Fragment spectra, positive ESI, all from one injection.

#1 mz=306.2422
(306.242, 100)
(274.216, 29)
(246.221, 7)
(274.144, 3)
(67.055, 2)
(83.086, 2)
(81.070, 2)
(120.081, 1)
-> Best ion formula, uncertain: C19H32NO2+. Eluted at 305 s.
Peak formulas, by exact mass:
67.055: C5H7+
81.070: C6H9+
83.086: C6H11+
120.081: C8H10N+
274.216: C18H28NO+
306.242: precursor

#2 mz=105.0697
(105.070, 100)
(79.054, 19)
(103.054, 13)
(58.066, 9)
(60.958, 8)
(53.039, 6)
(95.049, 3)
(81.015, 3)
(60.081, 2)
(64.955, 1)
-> Best ion formula, uncertain: C8H9+. Eluted at 305 s.

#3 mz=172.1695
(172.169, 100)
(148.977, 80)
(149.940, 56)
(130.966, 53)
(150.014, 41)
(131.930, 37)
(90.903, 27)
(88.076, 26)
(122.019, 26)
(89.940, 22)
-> C10H22NO+; most likely C10H21NO as [M+H]+. No structure assigned. Some main peaks are unassigned, so the spectrum may be mixed. Eluted at 306 s.

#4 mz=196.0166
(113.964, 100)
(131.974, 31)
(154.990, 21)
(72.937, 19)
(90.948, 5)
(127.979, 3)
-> Likely inorganic or metal-containing ion. Eluted at 306 s.

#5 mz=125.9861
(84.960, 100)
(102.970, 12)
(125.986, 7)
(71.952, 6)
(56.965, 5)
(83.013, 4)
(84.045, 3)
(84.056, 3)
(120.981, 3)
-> Likely calcium adduct ion: CaC3H4NO2+. Eluted at 308 s.

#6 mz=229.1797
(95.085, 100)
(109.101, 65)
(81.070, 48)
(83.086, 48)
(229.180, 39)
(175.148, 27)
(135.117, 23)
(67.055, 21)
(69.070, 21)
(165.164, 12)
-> C13H25O3+; most likely C13H24O3 as [M+H]+. No structure assigned. Eluted at 308 s.
Peak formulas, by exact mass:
67.055: C5H7+
69.070: C5H9+
81.070: C6H9+
83.086: C6H11+
95.085: C7H11+
109.101: C8H13+
135.117: C10H15+
165.164: C12H21+
175.148: C13H19+
229.180: precursor
Chance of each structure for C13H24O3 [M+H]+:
12-keto tridecanoic acid, CC(=O)CCCCCCCCCCC(=O)O (0.15)
none of these (0.85)

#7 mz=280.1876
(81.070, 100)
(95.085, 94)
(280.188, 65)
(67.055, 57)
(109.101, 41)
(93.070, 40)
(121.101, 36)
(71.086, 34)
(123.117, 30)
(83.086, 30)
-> C14H27NNaO3+; most likely C14H27NO3 as [M+Na]+. No structure assigned. This ion alone may not settle the call. Eluted at 309 s.
Peak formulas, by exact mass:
67.055: C5H7+
71.086: C5H11+
81.070: C6H9+
83.086: C6H11+
93.070: C7H9+
95.085: C7H11+
109.101: C8H13+
121.101: C9H13+
123.117: C9H15+
280.188: precursor

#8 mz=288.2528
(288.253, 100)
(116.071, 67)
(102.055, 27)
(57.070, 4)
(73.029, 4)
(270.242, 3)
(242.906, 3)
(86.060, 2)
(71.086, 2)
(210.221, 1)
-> [M+H]+ of C16H33NO3; a weak lead is 2-(dodecylamino)-3-hydroxybutanoic acid, CCCCCCCCCCCCNC(C(=O)O)C(C)O or something close to it. Eluted at 310 s.
Peak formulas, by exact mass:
57.070: C4H9+
73.029: C3H5O2+
102.055: C4H8NO2+
116.071: C5H10NO2+
270.242: C16H32NO2+
288.253: precursor
Chance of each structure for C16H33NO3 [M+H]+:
2-(dodecylamino)-3-hydroxybutanoic acid, CCCCCCCCCCCCNC(C(=O)O)C(C)O (0.68)
4-[dodecyl(hydroxy)amino]butanoic acid, CCCCCCCCCCCCN(O)CCCC(=O)O (0.03)
CCCCCCCCCCCCCNC(CO)C(=O)O (0.03)
none of these (0.26)

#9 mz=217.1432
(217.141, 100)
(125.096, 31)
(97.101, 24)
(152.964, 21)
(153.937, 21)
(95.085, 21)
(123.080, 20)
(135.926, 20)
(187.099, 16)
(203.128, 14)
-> Best ion formula, uncertain: C11H21O4+. Eluted at 311 s.

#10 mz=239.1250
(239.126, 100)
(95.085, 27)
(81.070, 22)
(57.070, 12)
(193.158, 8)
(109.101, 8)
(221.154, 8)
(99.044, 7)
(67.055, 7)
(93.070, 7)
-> C11H20NaO4+; most likely C11H20O4 as [M+Na]+. No structure assigned. Eluted at 311 s.
Peak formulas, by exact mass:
57.070: C4H9+
67.055: C5H7+
81.070: C6H9+
93.070: C7H9+
95.085: C7H11+
99.044: C5H7O2+
109.101: C8H13+
239.126: precursor

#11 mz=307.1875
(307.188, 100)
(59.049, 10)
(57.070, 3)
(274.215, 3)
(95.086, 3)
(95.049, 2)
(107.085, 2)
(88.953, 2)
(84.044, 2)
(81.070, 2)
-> Best ion formula, uncertain: C16H28NaO4+. A better scan would help confirm this. Eluted at 312 s.
Peak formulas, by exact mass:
57.070: C4H9+
59.049: C3H7O+
81.070: C6H9+
95.049: C6H7O+
95.086: C7H11+
107.085: C8H11+
307.188: precursor
Chance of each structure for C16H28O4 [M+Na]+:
4-dodec-1-enoxy-4-oxobutanoic acid, CCCCCCCCCCC=COC(=O)CCC(=O)O (0.10)
1,4-dioxacyclooctadecane-5,18-dione, O=C1CCCCCCCCCCCCC(=O)OCCO1 (0.03)
none of these (0.87)

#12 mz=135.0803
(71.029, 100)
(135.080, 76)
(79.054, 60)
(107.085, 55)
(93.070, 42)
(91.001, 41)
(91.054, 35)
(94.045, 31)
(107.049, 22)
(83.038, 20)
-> Composition C9H11O+; not identified further. Eluted at 312 s.

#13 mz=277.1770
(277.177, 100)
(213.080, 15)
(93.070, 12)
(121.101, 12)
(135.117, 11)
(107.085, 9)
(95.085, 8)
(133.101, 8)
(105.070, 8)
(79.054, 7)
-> Best ion formula, uncertain: C15H26NaO3+. Eluted at 313 s.
Peak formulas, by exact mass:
79.054: C6H7+
93.070: C7H9+
95.085: C7H11+
105.070: C8H9+
107.085: C8H11+
121.101: C9H13+
133.101: C10H13+
135.117: C10H15+
277.177: precursor

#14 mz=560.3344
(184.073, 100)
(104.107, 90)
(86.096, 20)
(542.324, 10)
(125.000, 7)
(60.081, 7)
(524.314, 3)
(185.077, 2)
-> C28H51NO8P+; most likely C28H50NO8P as [M+H]+. No structure assigned. Class: Glycerophospholipids. Eluted at 313 s.
Peak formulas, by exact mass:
60.081: C3H10N+
86.096: C5H12N+
104.107: C5H14NO+
125.000: C2H6O4P+
184.073: C5H15NO4P+
542.324: C28H49NO7P+

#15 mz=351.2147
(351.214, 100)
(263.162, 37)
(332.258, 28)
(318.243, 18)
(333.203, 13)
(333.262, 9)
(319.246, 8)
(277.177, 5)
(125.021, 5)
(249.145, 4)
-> Best ion formula, uncertain: C18H32NaO5+. A better scan would help confirm this. Eluted at 313 s.
Peak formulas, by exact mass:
125.021: C4H6NaO3+
249.145: C13H22NaO3+
263.162: C14H24NaO3+
277.177: C15H26NaO3+
333.203: C18H30NaO4+
351.214: precursor

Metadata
Species: Mus musculus
Acquired on: Q Exactive
Preparation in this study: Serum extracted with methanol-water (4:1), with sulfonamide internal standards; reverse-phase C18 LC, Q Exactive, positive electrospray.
Run details: method: C18 reverse phase, positive mode, Q Exactive; material: serum; treatment: sleep deprivation; extract: methanol-water (4:1); strain: C57BL/6N
Data set: ONR Primary - plasma
